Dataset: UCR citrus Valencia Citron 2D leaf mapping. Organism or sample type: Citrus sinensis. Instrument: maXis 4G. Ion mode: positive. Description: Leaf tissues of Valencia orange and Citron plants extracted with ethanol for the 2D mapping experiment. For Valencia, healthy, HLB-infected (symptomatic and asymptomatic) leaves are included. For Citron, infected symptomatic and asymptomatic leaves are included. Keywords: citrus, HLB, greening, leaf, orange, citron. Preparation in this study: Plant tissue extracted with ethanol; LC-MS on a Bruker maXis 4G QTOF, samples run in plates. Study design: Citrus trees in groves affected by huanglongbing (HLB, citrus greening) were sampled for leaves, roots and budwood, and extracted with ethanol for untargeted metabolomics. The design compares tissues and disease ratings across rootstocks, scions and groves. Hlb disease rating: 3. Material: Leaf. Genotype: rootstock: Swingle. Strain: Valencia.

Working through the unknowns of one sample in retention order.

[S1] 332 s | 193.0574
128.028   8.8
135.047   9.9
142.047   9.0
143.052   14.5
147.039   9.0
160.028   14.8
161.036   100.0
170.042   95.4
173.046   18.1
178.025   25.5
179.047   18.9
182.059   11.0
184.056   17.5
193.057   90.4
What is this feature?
Likely calcium adduct ion: CaC6H17O2S+. Confidence 0.59.

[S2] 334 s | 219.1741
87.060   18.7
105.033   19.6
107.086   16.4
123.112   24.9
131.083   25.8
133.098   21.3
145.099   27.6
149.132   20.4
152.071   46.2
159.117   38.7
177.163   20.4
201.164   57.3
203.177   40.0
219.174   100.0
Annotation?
The ion is C15H23O+. Much of the strong signal is not assigned to this ion.

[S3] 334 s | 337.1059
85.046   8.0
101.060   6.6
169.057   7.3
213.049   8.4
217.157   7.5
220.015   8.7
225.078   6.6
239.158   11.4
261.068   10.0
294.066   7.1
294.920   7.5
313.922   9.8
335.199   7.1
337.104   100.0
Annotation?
The ion is C18H18NaO5+. Another ion of the same compound would help confirm this.

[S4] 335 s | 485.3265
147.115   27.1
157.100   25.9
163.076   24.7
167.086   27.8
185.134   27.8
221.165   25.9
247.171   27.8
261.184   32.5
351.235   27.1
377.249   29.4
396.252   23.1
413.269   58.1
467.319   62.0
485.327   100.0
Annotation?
Ion formula probably C30H45O5+.

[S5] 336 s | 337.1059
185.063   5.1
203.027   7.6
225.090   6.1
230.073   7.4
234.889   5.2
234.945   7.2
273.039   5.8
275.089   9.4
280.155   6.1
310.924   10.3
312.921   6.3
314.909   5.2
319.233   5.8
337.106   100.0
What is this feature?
The ion is C18H18NaO5+. Another ion of the same compound would help confirm this.

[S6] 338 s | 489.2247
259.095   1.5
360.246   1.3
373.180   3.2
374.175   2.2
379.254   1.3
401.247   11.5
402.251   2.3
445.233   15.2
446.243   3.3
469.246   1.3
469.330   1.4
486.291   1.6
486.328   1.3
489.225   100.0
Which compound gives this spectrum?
Ion C28H34NaO6+, likely [M+Na]+ of C28H34O6; structure open. Confidence 0.82.
Annotated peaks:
445.233 = C27H34NaO4+ loss of CO2
489.225 = C28H34NaO6+ precursor

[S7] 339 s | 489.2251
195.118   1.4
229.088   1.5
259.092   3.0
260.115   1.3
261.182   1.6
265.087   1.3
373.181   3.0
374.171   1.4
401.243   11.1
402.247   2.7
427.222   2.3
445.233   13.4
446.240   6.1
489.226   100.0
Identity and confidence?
Ion C28H34NaO6+, likely [M+Na]+ of C28H34O6; structure open. A better scan would help confirm this. Confidence 0.81.
Annotated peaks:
195.118 = C15H15+
229.088 = C14H13O3+
259.092 = C13H16NaO4+
261.182 = C15H26NaO2+
265.087 = C17H13O3+
401.243 = C26H34NaO2+ loss of C2O4
427.222 = C27H32NaO3+ loss of CH2O3
445.233 = C27H34NaO4+ loss of CO2
489.226 = C28H34NaO6+ precursor

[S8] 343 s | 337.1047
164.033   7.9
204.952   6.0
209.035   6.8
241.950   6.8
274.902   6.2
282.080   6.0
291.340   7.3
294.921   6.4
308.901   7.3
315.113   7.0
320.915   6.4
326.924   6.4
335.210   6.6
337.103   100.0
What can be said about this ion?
Ion formula probably C18H18NaO5+. Another ion of the same compound would help confirm this.

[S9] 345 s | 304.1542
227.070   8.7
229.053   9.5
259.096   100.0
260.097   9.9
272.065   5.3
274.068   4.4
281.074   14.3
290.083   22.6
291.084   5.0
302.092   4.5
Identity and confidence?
Ion formula probably C17H22NO4+. Confidence 0.73.
Annotated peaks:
227.070 = C14H11O3+ loss of C3H11NO
259.096 = C15H15O4+ loss of C2H7N

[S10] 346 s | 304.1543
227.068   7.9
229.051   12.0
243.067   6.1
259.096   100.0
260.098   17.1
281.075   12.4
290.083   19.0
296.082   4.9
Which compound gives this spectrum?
Ion formula probably C17H22NO4+. Confidence 0.73.
Annotated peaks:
259.096 = C15H15O4+ loss of C2H7N

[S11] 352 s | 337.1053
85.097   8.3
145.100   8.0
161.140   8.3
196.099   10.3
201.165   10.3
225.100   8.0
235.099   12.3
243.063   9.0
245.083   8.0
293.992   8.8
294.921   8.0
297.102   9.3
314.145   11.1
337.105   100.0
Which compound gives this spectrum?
Ion formula probably C18H18NaO5+. Another ion of the same compound would help confirm this.

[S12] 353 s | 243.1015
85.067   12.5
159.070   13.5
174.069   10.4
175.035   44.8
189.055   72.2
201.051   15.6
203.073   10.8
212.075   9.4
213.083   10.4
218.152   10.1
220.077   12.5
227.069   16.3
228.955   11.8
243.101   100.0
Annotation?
Ion formula probably C15H15O3+. May be an in-source fragment.

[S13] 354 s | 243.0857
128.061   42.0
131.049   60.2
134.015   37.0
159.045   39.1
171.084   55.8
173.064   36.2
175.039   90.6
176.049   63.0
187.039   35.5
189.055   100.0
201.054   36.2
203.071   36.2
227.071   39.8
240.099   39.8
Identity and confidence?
Candidate ion formulas, none certain: C11H15O6+ (score 0.51, explains 42%). If right, neutral C11H14O6, [M+H]+. If C11H15O6+: fragments: 189.055 C11H9O3+, 175.039 C10H7O3+, 159.045 C10H7O2+, 131.049 C9H7O+. Precursor loses 3 H2O to 189.055.

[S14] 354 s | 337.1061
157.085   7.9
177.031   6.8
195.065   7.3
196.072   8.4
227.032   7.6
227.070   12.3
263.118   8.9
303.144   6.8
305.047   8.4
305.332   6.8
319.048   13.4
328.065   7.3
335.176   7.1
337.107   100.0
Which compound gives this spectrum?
Ion formula probably C18H18NaO5+. Another ion of the same compound would help confirm this.

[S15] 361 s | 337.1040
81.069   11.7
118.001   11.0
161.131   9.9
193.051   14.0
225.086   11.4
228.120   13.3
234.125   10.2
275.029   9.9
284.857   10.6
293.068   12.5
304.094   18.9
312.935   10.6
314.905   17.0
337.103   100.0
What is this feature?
Ion formula probably C18H18NaO5+. Another ion of the same compound would help confirm this.

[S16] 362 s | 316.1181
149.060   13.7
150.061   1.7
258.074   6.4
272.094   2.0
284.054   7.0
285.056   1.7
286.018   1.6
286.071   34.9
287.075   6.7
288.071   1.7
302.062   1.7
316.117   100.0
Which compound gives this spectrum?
Ion C17H18NO5+, likely [M+H]+ of C17H17NO5; structure open. A better scan would help confirm this. Confidence 0.79.
Annotated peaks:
149.060 = C9H9O2+
258.074 = C14H12NO4+ loss of C3H6O
272.094 = C15H14NO4+ loss of C2H4O
286.071 = C15H12NO5+ loss of C2H6
316.117 = C17H18NO5+ precursor

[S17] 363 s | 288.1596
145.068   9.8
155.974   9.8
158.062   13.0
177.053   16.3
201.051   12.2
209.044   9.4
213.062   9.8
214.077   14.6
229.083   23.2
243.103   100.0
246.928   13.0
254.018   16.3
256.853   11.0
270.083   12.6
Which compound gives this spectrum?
Ion formula probably C17H22NO3+. Much of the strong signal is not assigned to this ion.

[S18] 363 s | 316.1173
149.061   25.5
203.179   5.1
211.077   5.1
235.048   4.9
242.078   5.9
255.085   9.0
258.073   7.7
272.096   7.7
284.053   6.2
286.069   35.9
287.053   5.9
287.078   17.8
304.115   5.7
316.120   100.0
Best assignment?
Ion formula probably C17H18NO5+. A better scan would help confirm this.

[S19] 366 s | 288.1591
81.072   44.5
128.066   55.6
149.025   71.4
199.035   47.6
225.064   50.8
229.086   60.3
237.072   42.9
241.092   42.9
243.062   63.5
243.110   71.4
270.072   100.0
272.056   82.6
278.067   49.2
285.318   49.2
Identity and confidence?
Ion formula probably C17H22NO3+. A better scan would help confirm this. Much of the strong signal is not assigned to this ion.

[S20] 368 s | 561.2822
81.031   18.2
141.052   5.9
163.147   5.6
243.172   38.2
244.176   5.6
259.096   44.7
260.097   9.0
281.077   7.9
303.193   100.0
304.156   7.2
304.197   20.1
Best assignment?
Ion formula probably C32H42NaO7+. Confidence 0.53.
Annotated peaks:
81.031 = C3H6NaO+
141.052 = C5H10NaO3+
243.172 = C15H24NaO+
281.077 = C15H14NaO4+

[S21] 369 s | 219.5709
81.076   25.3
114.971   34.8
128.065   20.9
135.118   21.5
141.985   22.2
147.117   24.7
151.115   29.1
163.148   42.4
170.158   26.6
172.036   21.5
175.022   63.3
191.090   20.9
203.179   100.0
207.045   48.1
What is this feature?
Not annotated.

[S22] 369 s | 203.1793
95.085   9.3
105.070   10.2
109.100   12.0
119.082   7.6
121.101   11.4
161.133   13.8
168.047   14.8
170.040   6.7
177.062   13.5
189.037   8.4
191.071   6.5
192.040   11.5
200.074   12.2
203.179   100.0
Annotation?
Precursor loses C3H6 to 161.133. Low-mass fragments fit 161.133 C12H17+, 105.070 C8H9+.

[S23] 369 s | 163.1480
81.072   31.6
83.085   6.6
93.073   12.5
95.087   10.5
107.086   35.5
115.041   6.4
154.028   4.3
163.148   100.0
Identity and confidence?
The ion is C12H19+. A better scan would help confirm this.

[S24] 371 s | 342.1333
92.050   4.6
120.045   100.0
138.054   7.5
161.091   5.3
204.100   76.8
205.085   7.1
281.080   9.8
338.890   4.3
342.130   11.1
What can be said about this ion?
Ion formula probably C19H20NO5+. Confidence 0.61.
Annotated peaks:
92.050 = C6H6N+
120.045 = C7H6NO+
138.054 = C7H8NO2+
204.100 = C12H14NO2+
205.085 = C12H13O3+
281.080 = C17H13O4+ loss of C2H7NO
342.130 = C19H20NO5+ precursor
Ranked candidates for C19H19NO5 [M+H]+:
10% COc1ccccc1N1C(=O)CCC1COc1cccc(O)c1C=O
90% not listed

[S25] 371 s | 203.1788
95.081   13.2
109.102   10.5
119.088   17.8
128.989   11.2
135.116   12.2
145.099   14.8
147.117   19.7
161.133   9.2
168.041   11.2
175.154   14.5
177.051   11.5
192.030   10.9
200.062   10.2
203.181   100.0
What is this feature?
Ion formula probably C15H23+.

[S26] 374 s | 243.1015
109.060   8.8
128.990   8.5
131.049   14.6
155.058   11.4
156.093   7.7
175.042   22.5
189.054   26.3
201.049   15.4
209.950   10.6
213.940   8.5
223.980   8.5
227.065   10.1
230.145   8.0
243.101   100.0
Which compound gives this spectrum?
Ion formula probably C15H15O3+.

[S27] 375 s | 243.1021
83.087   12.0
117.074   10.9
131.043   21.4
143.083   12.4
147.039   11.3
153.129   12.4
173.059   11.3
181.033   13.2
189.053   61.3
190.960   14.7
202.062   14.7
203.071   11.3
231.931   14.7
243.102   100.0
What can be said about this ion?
Ion formula probably C15H15O3+.

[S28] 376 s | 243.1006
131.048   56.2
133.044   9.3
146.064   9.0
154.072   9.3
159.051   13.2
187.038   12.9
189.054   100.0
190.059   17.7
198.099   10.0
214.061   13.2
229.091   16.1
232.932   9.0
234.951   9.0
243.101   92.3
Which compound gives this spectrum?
Ion formula probably C15H15O3+. Likely class: Coumarins and derivatives. Confidence 0.66.
Annotated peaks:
131.048 = C9H7O+
187.038 = C11H7O3+ loss of C4H8
189.054 = C11H9O3+ loss of C4H6
243.101 = C15H15O3+ precursor

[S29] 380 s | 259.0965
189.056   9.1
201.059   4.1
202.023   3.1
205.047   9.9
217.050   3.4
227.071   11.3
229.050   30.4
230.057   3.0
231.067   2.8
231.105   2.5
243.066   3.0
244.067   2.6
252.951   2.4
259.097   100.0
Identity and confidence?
Ion C15H15O4+, likely [M+H]+ of C15H14O4; structure open. Confidence 0.87.
Annotated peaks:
189.056 = C11H9O3+ loss of C4H6O
217.050 = C12H9O4+ loss of C3H6
227.071 = C14H11O3+ loss of CH4O
229.050 = C13H9O4+ loss of C2H6
231.067 = C13H11O4+ loss of C2H4
243.066 = C14H11O4+ loss of CH4
259.097 = C15H15O4+ precursor
Ranked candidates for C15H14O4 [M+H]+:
24% Xanthoxyletin, COc1c2c(cc3oc(=O)ccc13)OC(C)(C)C=C2
7% 5-Methoxyseselin, COc1cc2c(c3oc(=O)ccc13)C=CC(C)(C)O2
69% not listed
